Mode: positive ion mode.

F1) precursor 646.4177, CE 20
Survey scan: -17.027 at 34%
103.0755	16	C5H11O2+
381.3151	46
399.3287	100
400.3316	30
415.3211	43
417.3377	64	C27H45O3+
418.3416	22
433.3356	16
435.3475	30	C27H47O4+
453.3564	42	C27H49O5+ (C6H11NO6 lost)
575.3572	32	C33H51O8+ (H9NO3 lost)
593.3737	23	C33H53O9+ (2 H2O + NH3 lost)
611.3765	26	C33H55O10+ (H2O + NH3 lost)
629.3873	29	C33H57O11+ (NH3 lost)
630.3906	18	C32H56NO11+ (CH4 lost)
644.3922	17
646.4211	43	C33H60NO11+ (precursor)
What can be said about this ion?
Ion C33H60NO11+, likely [M+NH4]+ of C33H56O11; structure open. Class: Steroids and steroid derivatives. tR 5.8 min.

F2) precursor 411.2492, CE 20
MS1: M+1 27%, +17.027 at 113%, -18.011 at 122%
155.0092	92	C3H8O5P+
313.2744	100	C19H37O3+ (H3PO4 lost)
393.2411	63	C19H38O6P+ (H2O lost)
Annotation?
Likely the lipid LPA 16:0 (C19H39O7P, [M+H]+). tR 6.0 min.

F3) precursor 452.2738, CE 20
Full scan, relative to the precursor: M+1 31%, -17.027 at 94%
81.0704	8	C6H9+
95.0859	12	C7H11+
98.9844	20	H4O4P+
109.1013	9	C8H13+
121.1003	7	C9H13+
123.1161	6	C9H15+
155.0092	70	C3H8O5P+
173.0191	19	C3H10O6P+
245.2262	9	C18H29+
263.2367	34	C18H31O+ (C3H12NO6P lost)
264.2386	7
265.2524	9	C18H33O+ (C3H10NO6P lost)
313.2742	10	C19H37O3+ (C2H6NO4P lost)
337.2740	100
338.2769	22
339.2882	46
340.2930	8
417.2398	56	C21H38O6P+ (H2O + NH3 lost)
418.2436	14
419.2560	38
420.2594	7
421.2702	6
Which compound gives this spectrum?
Ion formula probably C21H43NO7P+. Class: Glycerophospholipids. tR 6.2 min.

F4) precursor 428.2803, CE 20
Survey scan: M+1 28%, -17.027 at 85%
71.0858	10	C5H11+
81.0699	4	C6H9+
83.0859	6	C6H11+
85.1015	5	C6H13+
95.0862	11	C7H11+
97.1017	5	C7H13+
98.9844	16	H4O4P+
109.1014	6	C8H13+
123.1158	4	C9H15+
155.0094	56	C3H8O5P+
173.0201	11	C3H10O6P+
239.2369	14	C16H31O+ (C3H12NO6P lost)
311.2583	10
313.2740	100
314.2773	24
391.2255	7
393.2410	92	C19H38O6P+ (H2O + NH3 lost)
394.2458	21
What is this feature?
Composition C19H43NO7P+; not identified further. Class: Glycerophospholipids. tR 6.4 min.

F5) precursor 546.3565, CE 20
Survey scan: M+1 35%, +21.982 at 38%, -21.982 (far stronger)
104.1074	66	C5H14NO+
105.1097	5
184.0720	86
185.0753	4
526.3314	4
544.3408	100
546.3553	72	C26H54NNaO7P+ (precursor)
Identity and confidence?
Ion formula probably C26H54NNaO7P+. Another ion of the same compound would help confirm this. tR 5.8 min.

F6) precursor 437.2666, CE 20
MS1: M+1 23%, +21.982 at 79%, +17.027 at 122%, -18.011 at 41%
69.0700	29	C5H9+
98.9851	40	H4O4P+
155.0095	100	C3H8O5P+
173.0195	31	C3H10O6P+
263.2356	47	C18H31O+ (C3H11O6P lost)
337.2736	90	C21H37O3+ (H5O4P lost)
338.2767	34
339.2896	62	C21H39O3+ (H3PO4 lost)
417.2420	30
419.2565	48	C21H40O6P+ (H2O lost)
Annotation?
A weak lead: LPA 18:1, C21H41O7P, [M+H]+. tR 6.4 min.

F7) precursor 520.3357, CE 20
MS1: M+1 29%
104.1074	70	C5H14NO+
184.0723	100	C5H15NO4P+
520.3405	25	C26H51NO7P+ (precursor)
Best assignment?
Ion C26H51NO7P+, likely [M+H]+ of C26H50NO7P; structure open. Class: Glycerophospholipids. tR 6.4 min.

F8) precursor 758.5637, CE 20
89.0605	13
184.0725	82	C5H15NO4P+
756.5610	7
758.5714	100	C42H81NO8P+ (precursor)
What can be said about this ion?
Ion C42H81NO8P+, likely [M+H]+ of C42H80NO8P; structure open. tR 5.9 min.

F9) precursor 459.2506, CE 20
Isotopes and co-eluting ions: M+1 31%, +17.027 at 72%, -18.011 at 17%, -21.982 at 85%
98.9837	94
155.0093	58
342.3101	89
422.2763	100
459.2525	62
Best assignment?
Ion formula probably C21H41NaO7P+. Another ion of the same compound would help confirm this. tR 6.5 min.

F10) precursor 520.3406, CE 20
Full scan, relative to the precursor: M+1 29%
104.1075	69	C5H14NO+
184.0722	100	C5H15NO4P+
520.3415	25	C26H51NO7P+ (precursor)
Which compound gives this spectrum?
Ion C26H51NO7P+, likely [M+H]+ of C26H50NO7P; structure open. Class: Glycerophospholipids. tR 6.0 min.

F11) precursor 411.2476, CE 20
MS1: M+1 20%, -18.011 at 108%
71.0853	22	C5H11+
95.0861	20	C7H11+
98.9849	30	H4O4P+
104.1077	24
155.0089	91	C3H8O5P+
184.0721	25
313.2733	100	C19H37O3+ (H3PO4 lost)
393.2397	45	C19H38O6P+ (H2O lost)
Best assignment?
A weak lead: LPA 16:0, C19H39O7P, [M+H]+. tR 6.2 min.

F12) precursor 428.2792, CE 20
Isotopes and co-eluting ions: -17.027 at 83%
71.0858	11	C5H11+
83.0858	5	C6H11+
85.1013	8	C6H13+
95.0853	10	C7H11+
97.1011	4	C7H13+
98.9844	14	H4O4P+
109.1016	7	C8H13+
123.1160	4	C9H15+
155.0091	57	C3H8O5P+
173.0192	10	C3H10O6P+
239.2358	12	C16H31O+ (C3H12NO6P lost)
311.2570	9
313.2738	100
314.2766	19
391.2240	8
393.2406	95	C19H38O6P+ (H2O + NH3 lost)
394.2437	18
Best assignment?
Composition C19H43NO7P+; not identified further. Class: Glycerophospholipids. tR 5.9 min.

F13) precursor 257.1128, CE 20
108.0441	58	C6H6NO+ (C5H11NO4 lost)
125.0704	66	C6H9N2O+ (C5H8O4 lost)
257.1121	100	C11H17N2O5+ (precursor)
Identity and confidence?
Ion C11H17N2O5+, likely [M+H]+ of C11H16N2O5; structure open. This scan alone may not settle the call. tR 6.6 min.
Chance of each structure for C11H16N2O5 [M+H]+: 1-(beta-Ribofuranosyl)-1,4-dihydronicotinamide, NC(=O)C1=CN(C2OC(CO)C(O)C2O)C=CC1, p=42%; O=C(NC1OC(CO)C(O)C1O)C1C=CC=NC1, p=3%; none of these, p=55%

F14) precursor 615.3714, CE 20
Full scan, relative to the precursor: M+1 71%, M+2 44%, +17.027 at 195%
204.0853	38
341.3061	44	C21H41O3+
385.3100	100	C26H41O2+
403.3234	94	C26H43O3+
What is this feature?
Ion C32H55O11+, likely [M+H]+ of C32H54O11; structure open. Class: Steroids and steroid derivatives. This scan alone may not settle the call. tR 6.0 min.

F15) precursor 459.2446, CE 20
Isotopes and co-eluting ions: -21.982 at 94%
98.9842	72
155.0096	73
287.2395	100	C20H31O+ (CH10NaO6P lost)
422.2765	83
Best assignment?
Ion formula probably C21H41NaO7P+. Another ion of the same compound would help confirm this. tR 5.9 min.

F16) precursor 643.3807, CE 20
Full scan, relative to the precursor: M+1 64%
414.3021	100	C26H40NO3+
432.3080	82
448.3093	78	C26H42NO5+ (C6H13NO6 lost)
624.3397	57
626.3497	49	C32H52NO11+ (NH3 lost)
What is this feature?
Ion C32H55N2O11+, likely [M+NH4]+ of C32H51NO11; structure open. This scan alone may not settle the call. tR 6.5 min.
Chance of each structure for C32H51NO11 [M+NH4]+: Glycochenodeoxycholic acid 3-glucuronide, CC(CCC(=O)NCC(=O)O)C1CCC2C3C(O)CC4CC(OC5OC(C(=O)O)C(O)C(O)C5O)CCC4(C)C3CCC12C, p=15%; CC(CCC(=O)NCC(=O)O)C1CCC2C3CCC4CC(OC5OC(C(=O)O)C(O)C(O)C5O)CCC4(C)C3CC(O)C12C (in silico), p=5%; none of these, p=80%

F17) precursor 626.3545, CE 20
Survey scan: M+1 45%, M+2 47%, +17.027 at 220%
414.3005	100	C26H40NO3+
432.3092	52	C26H42NO4+ (C6H10O7 lost)
Annotation?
Ion formula probably C32H52NO11+. Class: Steroids and steroid derivatives. This scan alone may not settle the call. tR 6.7 min.
Chance of each structure for C32H51NO11 [M+H]+: Glycochenodeoxycholic acid 3-glucuronide, CC(CCC(=O)NCC(=O)O)C1CCC2C3C(O)CC4CC(OC5OC(C(=O)O)C(O)C(O)C5O)CCC4(C)C3CCC12C, p=18%; none of these, p=82%

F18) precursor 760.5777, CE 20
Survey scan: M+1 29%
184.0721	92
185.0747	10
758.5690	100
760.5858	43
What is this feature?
Likely the lipid PC 34:2 (C42H80NO8P, [M+H]+). The selected precursor is its M+2 isotope peak. tR 6.3 min.

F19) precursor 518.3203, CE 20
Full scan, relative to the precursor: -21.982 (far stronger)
104.1076	94	C5H14NO+
184.0723	100	C5H15NO4P+
502.3292	5
504.3449	6
518.3240	7	C26H49NO7P+ (precursor)
Which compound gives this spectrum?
Ion C26H49NO7P+, likely [M+H]+ of C26H48NO7P; structure open. Class: Glycerophospholipids. tR 6.4 min.

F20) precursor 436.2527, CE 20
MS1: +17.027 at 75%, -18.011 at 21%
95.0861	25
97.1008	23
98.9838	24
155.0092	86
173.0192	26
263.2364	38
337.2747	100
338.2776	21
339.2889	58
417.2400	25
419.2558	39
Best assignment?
Likely the lipid LPA 18:2 (C21H39O7P, [M+H]+). The selected precursor is its M+1 isotope peak. tR 6.5 min.

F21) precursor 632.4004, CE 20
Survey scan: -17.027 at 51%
385.3126	100
386.3135	23
403.3223	75	C26H43O3+
439.3370	24	C26H47O5+ (C6H11NO6 lost)
579.3508	34	C32H51O9+ (2 H2O + NH3 lost)
615.3802	41	C32H55O11+ (NH3 lost)
632.4026	22	C32H58NO11+ (precursor)
Identity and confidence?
Composition C32H58NO11+; not identified further. Another ion of the same compound would help confirm this. tR 6.0 min.

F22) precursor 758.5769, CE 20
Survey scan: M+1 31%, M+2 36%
184.0719	73	C5H15NO4P+
756.5559	6
758.5711	100	C42H81NO8P+ (precursor)
Annotation?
Ion C42H81NO8P+, likely [M+H]+ of C42H80NO8P; structure open. Class: Glycerophospholipids. tR 6.6 min.

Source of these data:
Source: Homo sapiens
Instrument: Bruker Impact II QqTOF
Clinical group: compensated NAFLD-related cirrhosis
Material: serum
Method: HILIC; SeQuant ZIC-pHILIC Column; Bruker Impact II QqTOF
This injection: chromatography: HILIC; SeQuant ZIC-pHILIC Column
Study: Cirrhosis-related metabolomics study
Accession: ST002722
